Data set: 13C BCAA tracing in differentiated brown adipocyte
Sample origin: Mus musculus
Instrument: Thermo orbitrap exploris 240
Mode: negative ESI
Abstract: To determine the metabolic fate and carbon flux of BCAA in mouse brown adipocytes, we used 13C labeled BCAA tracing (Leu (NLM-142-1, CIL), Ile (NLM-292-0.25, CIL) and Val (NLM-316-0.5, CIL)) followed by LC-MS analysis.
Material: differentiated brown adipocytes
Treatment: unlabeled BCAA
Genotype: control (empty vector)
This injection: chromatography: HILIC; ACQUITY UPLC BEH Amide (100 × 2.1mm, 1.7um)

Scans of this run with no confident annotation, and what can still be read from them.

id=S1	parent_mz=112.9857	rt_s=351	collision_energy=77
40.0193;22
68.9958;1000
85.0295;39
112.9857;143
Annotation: [M-H]- of C2HF3O2, probably Trifluoroacetic acid, O=C(O)C(F)(F)F.
Peaks: 68.9958 = CF3- loss of CO2 | 112.9857 = C2F3O2- (precursor)
Structure candidates for C2HF3O2 [M-H]-, most likely first: Trifluoroacetic acid, O=C(O)C(F)(F)F: 82% | something else: 18%

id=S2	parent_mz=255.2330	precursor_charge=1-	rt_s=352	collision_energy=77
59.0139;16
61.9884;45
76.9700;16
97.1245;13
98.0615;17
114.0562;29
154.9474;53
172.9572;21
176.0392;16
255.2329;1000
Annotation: Best ion formula, uncertain: C16H31O2-.

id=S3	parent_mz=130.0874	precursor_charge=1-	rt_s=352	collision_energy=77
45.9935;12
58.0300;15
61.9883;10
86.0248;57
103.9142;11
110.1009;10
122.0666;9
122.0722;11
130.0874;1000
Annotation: Ion formula C6H12NO2-; adduct and structure open. This scan alone may not settle the call.
Peaks: 58.0300 = C2H4NO- loss of C4H8O | 86.0248 = C3H4NO2- loss of C3H8 | 130.0874 = C6H12NO2- (precursor)

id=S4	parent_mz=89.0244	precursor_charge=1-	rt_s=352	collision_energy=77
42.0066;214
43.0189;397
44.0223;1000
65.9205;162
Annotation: Ion formula C3H5O3-; adduct and structure open. Some main peaks are unassigned, so the spectrum may be mixed.

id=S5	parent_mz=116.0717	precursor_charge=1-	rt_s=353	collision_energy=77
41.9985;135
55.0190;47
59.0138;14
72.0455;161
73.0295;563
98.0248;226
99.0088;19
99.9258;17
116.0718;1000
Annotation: Ion C5H10NO2-, likely [M-H]- of C5H11NO2; structure open. This scan alone may not settle the call.
Peaks: 41.9985 = CNO- loss of C4H10O | 55.0190 = C3H3O- loss of C2H7NO | 72.0455 = C3H6NO- loss of C2H4O | 73.0295 = C3H5O2- loss of C2H5N | 116.0718 = C5H10NO2- (precursor)

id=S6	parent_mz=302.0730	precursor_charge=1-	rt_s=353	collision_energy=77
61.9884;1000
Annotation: Best ion formula, uncertain: C8H16NO11-. Another ion of the same compound would help confirm this.

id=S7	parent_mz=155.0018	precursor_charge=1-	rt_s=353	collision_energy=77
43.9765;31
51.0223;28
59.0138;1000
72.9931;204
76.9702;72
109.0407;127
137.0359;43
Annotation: Best ion formula, uncertain: C3H7O5S-. This scan alone may not settle the call.
Peaks: 59.0138 = C2H3O2- loss of CH4O3S | 72.9931 = C2HO3- loss of CH6O2S | 76.9702 = CHO2S- loss of C2H6O3

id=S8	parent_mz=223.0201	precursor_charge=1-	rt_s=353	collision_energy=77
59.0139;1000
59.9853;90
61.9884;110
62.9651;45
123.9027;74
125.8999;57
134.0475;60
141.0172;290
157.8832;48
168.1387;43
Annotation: Likely salt cluster ion: C6H9O6Na2-.

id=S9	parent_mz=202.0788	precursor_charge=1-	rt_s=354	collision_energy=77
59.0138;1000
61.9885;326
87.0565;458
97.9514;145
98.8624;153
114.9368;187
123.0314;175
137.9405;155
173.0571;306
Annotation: By mass alone: 87.0565 C3H7N2O-. No formula scored well. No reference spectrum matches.

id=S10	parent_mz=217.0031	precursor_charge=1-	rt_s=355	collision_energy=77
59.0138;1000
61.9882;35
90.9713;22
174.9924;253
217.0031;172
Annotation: Losses from the precursor: C2H2O to 174.9924. By mass alone: 59.0138 C2H3O2-. No formula scored well. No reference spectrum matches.

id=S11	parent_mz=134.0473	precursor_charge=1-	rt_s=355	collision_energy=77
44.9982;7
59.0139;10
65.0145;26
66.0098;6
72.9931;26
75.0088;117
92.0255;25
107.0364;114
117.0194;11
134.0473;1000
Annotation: Ion formula C5H4N5-; adduct and structure open.
Peaks: 65.0145 = C3HN2- loss of C2H3N3 | 92.0255 = C4H2N3- loss of CH2N2 | 107.0364 = C4H3N4- loss of HCN | 134.0473 = C5H4N5- (precursor)

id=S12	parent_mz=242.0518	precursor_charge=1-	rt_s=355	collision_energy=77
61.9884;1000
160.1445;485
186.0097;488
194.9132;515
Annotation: Best ion formula, uncertain: C6H12NO9-. This scan alone may not settle the call. Some main peaks are unassigned, so the spectrum may be mixed.

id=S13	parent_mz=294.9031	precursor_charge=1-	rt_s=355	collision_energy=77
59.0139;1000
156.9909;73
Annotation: Likely salt cluster ion: C4H6O8ClK2-.

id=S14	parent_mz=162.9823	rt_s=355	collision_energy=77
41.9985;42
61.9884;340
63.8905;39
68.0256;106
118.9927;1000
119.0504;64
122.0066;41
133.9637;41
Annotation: Best ion formula, uncertain: C3F5O2-.
Peaks: 118.9927 = C2F5- loss of CO2

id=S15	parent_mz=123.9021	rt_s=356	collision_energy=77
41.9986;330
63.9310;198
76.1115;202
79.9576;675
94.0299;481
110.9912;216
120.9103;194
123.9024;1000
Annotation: Reads as inorganic or metal-containing ion. This scan alone may not settle the call.
